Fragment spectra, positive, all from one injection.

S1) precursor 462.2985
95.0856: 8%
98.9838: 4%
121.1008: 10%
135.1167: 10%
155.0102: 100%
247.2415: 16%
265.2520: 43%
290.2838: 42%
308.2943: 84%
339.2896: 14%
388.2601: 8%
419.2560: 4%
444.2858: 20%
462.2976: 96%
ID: Tentative composition C23H45NO6P+. This spectrum alone may not be enough to confirm it. Retention time: 1114 s.
Assigned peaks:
95.0856: C7H11+
98.9838: H4O4P+
121.1008: C9H13+
135.1167: C10H15+
155.0102: C3H8O5P+
247.2415: C18H31+
265.2520: C18H33O+
290.2838: C20H36N+
308.2943: C20H38NO+
339.2896: C21H39O3+
388.2601: C20H39NO4P+ (loss of C3H6O2)
419.2560: C21H40O6P+ (loss of C2H5N)
444.2858: C23H43NO5P+ (loss of H2O)
462.2976: precursor

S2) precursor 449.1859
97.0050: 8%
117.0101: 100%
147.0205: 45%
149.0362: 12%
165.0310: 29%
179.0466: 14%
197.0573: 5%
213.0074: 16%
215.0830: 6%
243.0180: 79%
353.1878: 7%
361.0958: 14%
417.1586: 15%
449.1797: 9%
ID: Tentative composition C20H35O7P2+. Retention time: 1126 s.
Assigned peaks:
97.0050: CH6O3P+
147.0205: C5H8O3P+
149.0362: C5H10O3P+
165.0310: C5H10O4P+
179.0466: C6H12O4P+
213.0074: C5H11O5P2+
215.0830: C10H16O3P+
243.0180: C6H13O6P2+
353.1878: C19H30O4P+ (loss of CH5O3P)
361.0958: C15H23O6P2+ (loss of C5H12O)
417.1586: C19H31O6P2+ (loss of CH4O)

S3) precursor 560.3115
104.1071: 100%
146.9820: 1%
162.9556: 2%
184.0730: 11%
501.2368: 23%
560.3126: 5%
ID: Likely the lipid LPC 18:1 (C26H52NO7P, [M+K]+). Retention time: 1136 s.
Assigned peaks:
104.1071: C5H14NO+
501.2368: C23H43KO7P+ (loss of C3H9N)
560.3126: precursor

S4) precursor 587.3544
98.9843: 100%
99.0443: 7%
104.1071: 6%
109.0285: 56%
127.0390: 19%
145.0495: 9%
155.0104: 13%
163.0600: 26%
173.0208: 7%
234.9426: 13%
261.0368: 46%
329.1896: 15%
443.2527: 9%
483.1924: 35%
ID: Small ions: 145.0495 C6H9O4+, 127.0390 C6H7O3+, 109.0285 C6H5O2+, 104.1071 C5H14NO+, 99.0443 C5H7O2+. Retention time: 1151 s.

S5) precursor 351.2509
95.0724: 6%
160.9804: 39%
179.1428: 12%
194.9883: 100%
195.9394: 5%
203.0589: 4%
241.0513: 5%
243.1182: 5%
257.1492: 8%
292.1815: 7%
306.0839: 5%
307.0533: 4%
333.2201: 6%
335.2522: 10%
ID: Composition C19H36NaO4+; not identified further. Another ion of the same compound would help confirm this. Retention time: 1155 s.

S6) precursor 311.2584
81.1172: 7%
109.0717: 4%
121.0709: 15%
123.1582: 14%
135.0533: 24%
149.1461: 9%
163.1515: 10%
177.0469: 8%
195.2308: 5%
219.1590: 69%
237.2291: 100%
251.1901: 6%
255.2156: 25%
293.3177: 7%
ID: Composition C19H35O3+; not identified further. This scan alone may not settle the call. Some main peaks are unassigned, so the spectrum may be mixed. Retention time: 1157 s.

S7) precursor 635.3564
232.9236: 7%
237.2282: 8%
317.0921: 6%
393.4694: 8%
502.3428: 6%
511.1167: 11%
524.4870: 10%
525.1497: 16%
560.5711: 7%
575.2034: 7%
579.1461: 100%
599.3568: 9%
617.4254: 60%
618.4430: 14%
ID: Tentative composition C36H52NaO8+. Some main peaks are unassigned, so the spectrum may be mixed. Retention time: 1160 s.

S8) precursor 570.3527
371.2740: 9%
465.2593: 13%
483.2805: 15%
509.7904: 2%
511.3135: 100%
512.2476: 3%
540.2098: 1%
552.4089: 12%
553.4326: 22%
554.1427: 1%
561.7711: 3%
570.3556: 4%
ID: Composition C28H54NNaO7P+; not identified further. This scan alone may not settle the call. Retention time: 1172 s.

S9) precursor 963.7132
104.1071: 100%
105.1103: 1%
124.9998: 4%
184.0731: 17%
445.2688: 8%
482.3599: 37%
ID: Tentative composition C48H105N2O12P2+. Class: Glycerophospholipids. Retention time: 1185 s.
Assigned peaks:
104.1071: C5H14NO+
124.9998: C2H6O4P+
184.0731: C5H15NO4P+
482.3599: C24H53NO6P+

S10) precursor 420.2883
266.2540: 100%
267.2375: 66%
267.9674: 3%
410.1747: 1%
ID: Tentative composition C21H43NO5P+. Another ion of the same compound would help confirm this. Some main peaks are unassigned, so the spectrum may be mixed. Retention time: 1190 s.

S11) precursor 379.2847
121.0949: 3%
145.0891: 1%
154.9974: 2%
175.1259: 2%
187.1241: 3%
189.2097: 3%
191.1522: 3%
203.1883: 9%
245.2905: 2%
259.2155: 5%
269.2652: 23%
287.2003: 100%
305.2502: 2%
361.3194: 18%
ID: Composition C23H39O4+; not identified further. This scan alone may not settle the call. Some main peaks are unassigned, so the spectrum may be mixed. Retention time: 1213 s.

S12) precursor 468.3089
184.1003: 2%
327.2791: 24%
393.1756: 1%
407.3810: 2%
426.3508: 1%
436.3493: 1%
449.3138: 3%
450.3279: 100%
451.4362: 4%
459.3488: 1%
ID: Composition C22H47NO7P+; not identified further. This scan alone may not settle the call. Some main peaks are unassigned, so the spectrum may be mixed. Retention time: 1216 s.

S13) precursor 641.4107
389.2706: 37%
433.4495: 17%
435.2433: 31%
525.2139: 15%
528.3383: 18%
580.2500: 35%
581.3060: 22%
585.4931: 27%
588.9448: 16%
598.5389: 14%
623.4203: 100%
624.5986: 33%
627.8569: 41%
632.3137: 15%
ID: Tentative composition C31H61O13+. Another ion of the same compound would help confirm this. Retention time: 1221 s.

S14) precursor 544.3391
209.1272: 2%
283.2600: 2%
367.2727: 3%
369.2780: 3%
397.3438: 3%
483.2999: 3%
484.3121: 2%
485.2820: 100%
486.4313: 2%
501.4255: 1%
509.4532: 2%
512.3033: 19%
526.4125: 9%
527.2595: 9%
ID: Composition C26H52NNaO7P+; not identified further. This scan alone may not settle the call. Some main peaks are unassigned, so the spectrum may be mixed. Retention time: 1228 s.

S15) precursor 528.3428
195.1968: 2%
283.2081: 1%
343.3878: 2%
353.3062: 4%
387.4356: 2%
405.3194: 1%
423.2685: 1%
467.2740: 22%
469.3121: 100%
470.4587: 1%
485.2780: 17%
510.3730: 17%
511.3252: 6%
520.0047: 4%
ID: Composition C26H52NNaO6P+; not identified further. This scan alone may not settle the call. Retention time: 1231 s.

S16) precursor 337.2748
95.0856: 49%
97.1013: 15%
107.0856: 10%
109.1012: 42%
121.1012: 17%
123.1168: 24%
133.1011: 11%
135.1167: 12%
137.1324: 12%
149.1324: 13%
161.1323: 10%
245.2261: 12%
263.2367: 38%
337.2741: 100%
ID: Likely the lipid MG 18:2 (C21H38O4, [M+H-H2O]+). Retention time: 1244 s.
Assigned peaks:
95.0856: C7H11+
97.1013: C7H13+
107.0856: C8H11+
109.1012: C8H13+
121.1012: C9H13+
123.1168: C9H15+
133.1011: C10H13+
135.1167: C10H15+
137.1324: C10H17+
149.1324: C11H17+
161.1323: C12H17+
245.2261: C18H29+ (loss of C3H8O3)
263.2367: C18H31O+ (loss of C3H6O2)
337.2741: precursor

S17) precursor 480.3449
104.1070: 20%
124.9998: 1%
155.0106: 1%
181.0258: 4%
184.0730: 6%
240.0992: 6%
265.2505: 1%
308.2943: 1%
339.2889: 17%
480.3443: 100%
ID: Likely formula C24H50NO6P ([M+H]+, ion C24H51NO6P+). Retention time: 1285 s.
Assigned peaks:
104.1070: C5H14NO+
124.9998: C2H6O4P+
181.0258: C5H10O5P+
184.0730: C5H15NO4P+
240.0992: C8H19NO5P+
308.2943: C20H38NO+
339.2889: C21H39O3+
480.3443: precursor

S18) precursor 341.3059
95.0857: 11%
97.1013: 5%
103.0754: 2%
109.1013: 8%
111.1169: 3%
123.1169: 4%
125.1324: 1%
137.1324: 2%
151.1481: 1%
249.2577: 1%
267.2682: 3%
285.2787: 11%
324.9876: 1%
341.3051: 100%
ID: Likely the lipid MG 18:0 (C21H42O4, [M+H-H2O]+). Retention time: 1295 s.
Assigned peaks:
95.0857: C7H11+
97.1013: C7H13+
103.0754: C5H11O2+
109.1013: C8H13+
111.1169: C8H15+
123.1169: C9H15+
125.1324: C9H17+
137.1324: C10H17+
151.1481: C11H19+
249.2577: C18H33+ (loss of C3H8O3)
267.2682: C18H35O+ (loss of C3H6O2)
285.2787: C18H37O2+ (loss of C3H4O)
341.3051: precursor

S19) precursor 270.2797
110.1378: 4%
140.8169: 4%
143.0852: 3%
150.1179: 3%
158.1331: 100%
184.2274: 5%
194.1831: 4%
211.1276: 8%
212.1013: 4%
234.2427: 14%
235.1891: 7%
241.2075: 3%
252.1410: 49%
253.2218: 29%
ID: Composition C17H36NO+; not identified further. This scan alone may not settle the call. Retention time: 1299 s.

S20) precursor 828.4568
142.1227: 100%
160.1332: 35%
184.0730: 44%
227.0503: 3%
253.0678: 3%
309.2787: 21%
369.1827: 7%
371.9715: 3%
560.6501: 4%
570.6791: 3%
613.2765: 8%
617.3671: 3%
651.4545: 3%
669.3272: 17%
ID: Small ions: 160.1332 C8H18NO2+, 142.1227 C8H16NO+. Retention time: 1319 s.

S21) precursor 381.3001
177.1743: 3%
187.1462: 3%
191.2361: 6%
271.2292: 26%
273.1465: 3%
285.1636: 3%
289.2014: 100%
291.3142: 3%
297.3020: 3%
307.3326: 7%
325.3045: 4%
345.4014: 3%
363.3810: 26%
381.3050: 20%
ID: Composition C23H41O4+; not identified further. This scan alone may not settle the call. Some main peaks are unassigned, so the spectrum may be mixed. Retention time: 1345 s.

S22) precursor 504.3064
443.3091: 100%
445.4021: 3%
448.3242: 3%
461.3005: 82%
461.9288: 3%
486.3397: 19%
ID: Composition C23H48NNaO7P+; not identified further. This scan alone may not settle the call. Retention time: 1347 s.

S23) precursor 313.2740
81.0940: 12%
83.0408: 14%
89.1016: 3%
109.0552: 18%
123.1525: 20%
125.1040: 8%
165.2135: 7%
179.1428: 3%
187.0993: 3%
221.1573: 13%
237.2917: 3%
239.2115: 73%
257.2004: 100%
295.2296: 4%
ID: Composition C19H37O3+; not identified further. This scan alone may not settle the call. Retention time: 1350 s.

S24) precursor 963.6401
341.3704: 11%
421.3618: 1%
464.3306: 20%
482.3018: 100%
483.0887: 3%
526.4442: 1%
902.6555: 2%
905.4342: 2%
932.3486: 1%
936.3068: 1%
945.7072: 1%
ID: Composition C46H97N2O14P2+; not identified further. This scan alone may not settle the call. Retention time: 1354 s.
Assigned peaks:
482.3018: C26H45NO5P+

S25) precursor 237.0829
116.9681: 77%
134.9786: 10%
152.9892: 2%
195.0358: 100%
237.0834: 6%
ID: Reads as calcium adduct ion (CaC8H21O3S+). Retention time: 1358 s.

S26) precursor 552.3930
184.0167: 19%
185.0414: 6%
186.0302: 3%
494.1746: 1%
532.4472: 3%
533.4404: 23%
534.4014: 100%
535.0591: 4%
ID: Tentative composition C28H57NO7P+. The selected precursor is its M+2 isotope peak. Retention time: 1363 s.

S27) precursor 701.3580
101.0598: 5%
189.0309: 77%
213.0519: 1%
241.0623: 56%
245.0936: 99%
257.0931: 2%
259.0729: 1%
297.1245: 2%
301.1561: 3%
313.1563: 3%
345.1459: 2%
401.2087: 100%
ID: Tentative composition C35H59O10P2+. Retention time: 1369 s.
Assigned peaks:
101.0598: C5H9O2+
189.0309: C7H10O4P+
241.0623: C11H14O4P+
245.0936: C11H18O4P+
401.2087: C20H34O6P+

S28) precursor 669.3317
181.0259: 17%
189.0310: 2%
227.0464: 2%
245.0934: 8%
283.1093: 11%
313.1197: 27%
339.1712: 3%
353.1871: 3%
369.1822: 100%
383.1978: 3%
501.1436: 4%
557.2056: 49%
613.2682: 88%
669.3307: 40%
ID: Formula candidates: C41H46N2NaO5+, score 0.13. Precursor loses C4H8 to 613.2682. Retention time: 1373 s.

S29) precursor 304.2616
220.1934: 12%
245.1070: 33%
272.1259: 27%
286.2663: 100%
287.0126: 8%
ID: Composition C18H35NNaO+; not identified further. Another ion of the same compound would help confirm this. Retention time: 1394 s.

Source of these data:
Species: Homo sapiens
Acquired on: LTQ Orbitrap Velos
Preparation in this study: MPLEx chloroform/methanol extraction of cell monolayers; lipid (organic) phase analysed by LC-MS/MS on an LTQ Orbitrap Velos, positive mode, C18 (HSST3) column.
This injection: treatment: mock infection; time: 36 h; material: cultured lung cells, lipid extract; extract: MPLEx chloroform/methanol, organic phase (lipids); strain: Calu-3; method: lipidomics LC-MS/MS, positive mode, C18 column, LTQ Orbitrap Velos
Project: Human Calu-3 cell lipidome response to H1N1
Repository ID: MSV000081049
